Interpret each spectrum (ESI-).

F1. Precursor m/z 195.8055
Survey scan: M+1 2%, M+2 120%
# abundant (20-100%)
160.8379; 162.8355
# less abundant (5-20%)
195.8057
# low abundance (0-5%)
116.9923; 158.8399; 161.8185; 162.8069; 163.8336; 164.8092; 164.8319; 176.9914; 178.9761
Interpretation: Reads as inorganic or metal-containing ion. Elutes at 10.2 min. Collision energy 13.2.

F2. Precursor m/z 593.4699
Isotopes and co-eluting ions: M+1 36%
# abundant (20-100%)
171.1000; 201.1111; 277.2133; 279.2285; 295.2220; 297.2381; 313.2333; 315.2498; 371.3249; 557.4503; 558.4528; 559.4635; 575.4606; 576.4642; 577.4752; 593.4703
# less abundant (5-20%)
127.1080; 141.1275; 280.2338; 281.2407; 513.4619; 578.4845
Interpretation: Precursor loses H2O to 575.4606, 2 H2O to 557.4503. Elutes at 10.2 min. Collision energy 45.

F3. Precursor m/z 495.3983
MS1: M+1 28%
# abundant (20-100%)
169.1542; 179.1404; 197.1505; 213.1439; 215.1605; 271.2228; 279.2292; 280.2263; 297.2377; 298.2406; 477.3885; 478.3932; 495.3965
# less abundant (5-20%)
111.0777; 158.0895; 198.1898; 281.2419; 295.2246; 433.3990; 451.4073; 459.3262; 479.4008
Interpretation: Precursor loses H2O to 477.3885, CO2 to 451.4073. Elutes at 10.2 min. Collision energy 37.

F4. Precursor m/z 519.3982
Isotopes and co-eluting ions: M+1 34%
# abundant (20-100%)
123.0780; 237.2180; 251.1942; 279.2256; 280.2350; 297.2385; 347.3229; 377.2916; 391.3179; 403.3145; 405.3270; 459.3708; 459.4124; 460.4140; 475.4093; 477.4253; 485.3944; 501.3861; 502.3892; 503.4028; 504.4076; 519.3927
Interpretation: Precursor loses H2O to 501.3861, CO2 to 475.4093. Elutes at 10.2 min. Collision energy 39.

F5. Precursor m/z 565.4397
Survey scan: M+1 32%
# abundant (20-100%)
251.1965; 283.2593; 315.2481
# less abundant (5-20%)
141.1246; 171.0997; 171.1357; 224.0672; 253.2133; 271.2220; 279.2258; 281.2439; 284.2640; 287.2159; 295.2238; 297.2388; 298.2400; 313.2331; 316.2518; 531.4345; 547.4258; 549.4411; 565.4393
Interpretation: Ion formula probably C34H61O6-. A better scan would help confirm this. Some main peaks are unassigned, so the spectrum may be mixed. Elutes at 10.2 min. Collision energy 43.

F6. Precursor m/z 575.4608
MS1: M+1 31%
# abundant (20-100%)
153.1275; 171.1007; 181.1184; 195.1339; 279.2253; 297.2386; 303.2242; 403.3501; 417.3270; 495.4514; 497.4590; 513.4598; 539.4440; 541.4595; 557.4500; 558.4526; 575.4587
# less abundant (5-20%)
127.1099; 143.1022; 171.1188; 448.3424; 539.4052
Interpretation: Precursor loses H2O to 557.4500. Elutes at 10.2 min. Collision energy 44.

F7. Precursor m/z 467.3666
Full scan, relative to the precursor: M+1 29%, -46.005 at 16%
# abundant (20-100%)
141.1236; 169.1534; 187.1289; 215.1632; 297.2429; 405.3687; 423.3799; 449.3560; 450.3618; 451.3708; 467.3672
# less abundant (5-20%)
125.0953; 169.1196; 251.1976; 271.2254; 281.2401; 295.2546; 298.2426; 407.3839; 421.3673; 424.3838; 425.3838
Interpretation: Precursor loses H2O to 449.3560. Elutes at 10.2 min. Collision energy 35.

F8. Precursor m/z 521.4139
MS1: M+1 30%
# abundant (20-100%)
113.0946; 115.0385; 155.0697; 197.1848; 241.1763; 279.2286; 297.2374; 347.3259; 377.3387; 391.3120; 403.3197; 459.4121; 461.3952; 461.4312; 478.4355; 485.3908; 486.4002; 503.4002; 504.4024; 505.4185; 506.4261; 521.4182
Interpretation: Ion formula probably C32H57O5-. A better scan would help confirm this. Some main peaks are unassigned, so the spectrum may be mixed. Elutes at 10.2 min. Collision energy 39.

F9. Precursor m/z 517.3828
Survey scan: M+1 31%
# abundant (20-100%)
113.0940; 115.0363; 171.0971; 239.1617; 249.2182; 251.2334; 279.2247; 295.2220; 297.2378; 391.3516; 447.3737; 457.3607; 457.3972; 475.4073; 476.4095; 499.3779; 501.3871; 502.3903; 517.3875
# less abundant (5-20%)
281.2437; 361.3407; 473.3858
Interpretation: Composition C30H54NaO5-; not identified further. This ion alone may not settle the call. Elutes at 10.2 min. Collision energy 39.

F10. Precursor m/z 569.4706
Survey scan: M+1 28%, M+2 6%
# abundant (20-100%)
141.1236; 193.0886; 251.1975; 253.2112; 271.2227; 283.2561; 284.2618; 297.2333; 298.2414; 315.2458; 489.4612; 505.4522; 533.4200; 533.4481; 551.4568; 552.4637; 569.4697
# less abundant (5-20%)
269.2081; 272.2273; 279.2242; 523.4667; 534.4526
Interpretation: Precursor loses 2 H2O to 533.4481, CH2O2 to 523.4667, CH2O2 + H2O to 505.4522. Elutes at 10.2 min. Collision energy 43.

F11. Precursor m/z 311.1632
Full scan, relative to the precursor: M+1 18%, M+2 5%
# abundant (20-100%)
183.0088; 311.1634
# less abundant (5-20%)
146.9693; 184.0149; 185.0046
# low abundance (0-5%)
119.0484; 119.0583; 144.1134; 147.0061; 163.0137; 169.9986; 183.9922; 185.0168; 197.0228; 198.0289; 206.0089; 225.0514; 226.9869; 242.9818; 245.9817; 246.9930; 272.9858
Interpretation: Ion formula probably C20H23O3-. A better scan would help confirm this. Elutes at 10.3 min. Collision energy 22.

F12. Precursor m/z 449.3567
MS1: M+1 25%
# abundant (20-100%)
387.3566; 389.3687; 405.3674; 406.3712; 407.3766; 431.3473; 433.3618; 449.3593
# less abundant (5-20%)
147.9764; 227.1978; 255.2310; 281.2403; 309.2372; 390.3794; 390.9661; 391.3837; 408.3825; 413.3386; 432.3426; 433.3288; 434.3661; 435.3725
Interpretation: Precursor loses H2O to 431.3473, CO2 to 405.3674. Ranked ion formulas (unconfirmed): C23H49N2O6- (score 0.47, explains 39%). Elutes at 10.3 min. Collision energy 33.

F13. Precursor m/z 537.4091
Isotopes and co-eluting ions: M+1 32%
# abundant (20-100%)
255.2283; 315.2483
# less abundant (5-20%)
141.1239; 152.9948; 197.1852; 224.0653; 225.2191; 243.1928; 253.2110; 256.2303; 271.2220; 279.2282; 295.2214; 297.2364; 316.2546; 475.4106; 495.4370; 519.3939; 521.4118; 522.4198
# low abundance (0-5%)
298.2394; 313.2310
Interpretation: Ion formula probably C32H57O6-. This ion alone may not settle the call. Some main peaks are unassigned, so the spectrum may be mixed. Elutes at 10.3 min. Collision energy 41.

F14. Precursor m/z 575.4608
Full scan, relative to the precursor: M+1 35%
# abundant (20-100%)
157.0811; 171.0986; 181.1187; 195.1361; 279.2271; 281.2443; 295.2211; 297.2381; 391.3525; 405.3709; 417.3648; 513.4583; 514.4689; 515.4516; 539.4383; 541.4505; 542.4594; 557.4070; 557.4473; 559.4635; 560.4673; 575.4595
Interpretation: Ion formula probably C36H63O5-. A better scan would help confirm this. Some main peaks are unassigned, so the spectrum may be mixed. Elutes at 10.4 min. Collision energy 44.

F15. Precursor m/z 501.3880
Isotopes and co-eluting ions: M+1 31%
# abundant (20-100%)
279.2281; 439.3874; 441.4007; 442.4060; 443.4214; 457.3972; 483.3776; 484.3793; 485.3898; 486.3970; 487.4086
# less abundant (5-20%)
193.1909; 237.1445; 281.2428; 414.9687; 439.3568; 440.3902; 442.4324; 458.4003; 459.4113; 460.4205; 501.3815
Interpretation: Ion formula probably C32H53O4-. A better scan would help confirm this. Some main peaks are unassigned, so the spectrum may be mixed. Elutes at 10.4 min. Collision energy 38.

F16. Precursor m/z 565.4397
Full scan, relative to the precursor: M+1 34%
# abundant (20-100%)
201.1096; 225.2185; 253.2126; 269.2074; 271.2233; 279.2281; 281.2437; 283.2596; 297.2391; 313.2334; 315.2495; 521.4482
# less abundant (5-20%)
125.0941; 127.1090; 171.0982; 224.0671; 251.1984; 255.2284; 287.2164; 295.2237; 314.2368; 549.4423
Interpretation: Ion formula probably C34H61O6-. A better scan would help confirm this. Some main peaks are unassigned, so the spectrum may be mixed. Elutes at 10.4 min. Collision energy 43.

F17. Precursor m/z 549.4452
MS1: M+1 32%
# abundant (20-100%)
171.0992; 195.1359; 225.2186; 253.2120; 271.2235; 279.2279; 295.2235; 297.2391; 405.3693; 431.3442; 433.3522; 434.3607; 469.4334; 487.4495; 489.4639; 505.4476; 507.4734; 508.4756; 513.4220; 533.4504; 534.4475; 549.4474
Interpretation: Precursor loses 2 H2O to 513.4220. Elutes at 10.4 min. Collision energy 41.

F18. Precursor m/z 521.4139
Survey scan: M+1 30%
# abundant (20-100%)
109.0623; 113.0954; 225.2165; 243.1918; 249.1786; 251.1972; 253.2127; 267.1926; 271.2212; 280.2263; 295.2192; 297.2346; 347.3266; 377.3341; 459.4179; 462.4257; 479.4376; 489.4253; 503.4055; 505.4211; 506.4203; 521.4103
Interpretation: Ion formula probably C32H57O5-. A better scan would help confirm this. Some main peaks are unassigned, so the spectrum may be mixed. Elutes at 10.4 min. Collision energy 39.

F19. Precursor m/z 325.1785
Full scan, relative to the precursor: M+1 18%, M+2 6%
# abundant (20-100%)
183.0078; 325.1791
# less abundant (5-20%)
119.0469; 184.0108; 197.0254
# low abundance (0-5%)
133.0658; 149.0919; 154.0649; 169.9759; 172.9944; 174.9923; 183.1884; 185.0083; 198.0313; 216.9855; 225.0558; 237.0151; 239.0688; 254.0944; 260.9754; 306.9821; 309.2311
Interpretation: Ranked ion formulas (unconfirmed): C21H25O3- (score 0.76, explains 33%). The first would be C21H26O3 as [M-H]-. Elutes at 10.4 min. Collision energy 24.

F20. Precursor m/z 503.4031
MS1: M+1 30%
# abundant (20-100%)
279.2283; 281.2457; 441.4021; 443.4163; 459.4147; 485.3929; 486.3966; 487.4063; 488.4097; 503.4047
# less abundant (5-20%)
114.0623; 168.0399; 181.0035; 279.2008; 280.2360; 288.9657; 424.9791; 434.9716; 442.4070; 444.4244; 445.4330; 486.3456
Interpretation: Precursor loses H2O to 485.3929, CO2 to 459.4147. Ranked ion formulas (unconfirmed): C27H55N2O6- (score 0.77, explains 44%). The first would be C27H56N2O6 as [M-H]-. If C27H55N2O6-: peaks explained: 485.3929 C27H53N2O5-, 459.4147 C26H55N2O4-, 441.4021 C26H53N2O3-, 281.2457 C18H33O2-. Elutes at 10.5 min. Collision energy 38.

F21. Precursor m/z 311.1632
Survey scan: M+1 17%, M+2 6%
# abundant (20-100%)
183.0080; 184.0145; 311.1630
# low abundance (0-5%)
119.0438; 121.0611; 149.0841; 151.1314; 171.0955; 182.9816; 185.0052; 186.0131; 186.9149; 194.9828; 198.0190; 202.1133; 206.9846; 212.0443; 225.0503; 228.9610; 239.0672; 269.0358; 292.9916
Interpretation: Ion C20H23O3-, likely [M-H]- of C20H24O3; structure open. Elutes at 10.5 min. Collision energy 22.

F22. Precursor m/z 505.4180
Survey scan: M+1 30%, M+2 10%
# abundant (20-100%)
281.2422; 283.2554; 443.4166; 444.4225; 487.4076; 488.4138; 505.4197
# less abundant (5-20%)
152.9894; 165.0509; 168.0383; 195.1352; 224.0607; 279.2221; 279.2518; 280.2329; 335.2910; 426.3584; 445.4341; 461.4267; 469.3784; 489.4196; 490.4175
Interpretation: Precursor loses H2O to 487.4076, CO2 to 461.4267. Elutes at 10.5 min. Collision energy 38.

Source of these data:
Source: Homo sapiens
Acquired on: Agilent 6550 QTOF
Preparation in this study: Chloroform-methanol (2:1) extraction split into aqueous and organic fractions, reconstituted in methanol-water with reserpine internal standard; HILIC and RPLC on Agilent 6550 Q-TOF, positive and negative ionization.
Material: follicular fluid
Method: RPLC negative mode
Run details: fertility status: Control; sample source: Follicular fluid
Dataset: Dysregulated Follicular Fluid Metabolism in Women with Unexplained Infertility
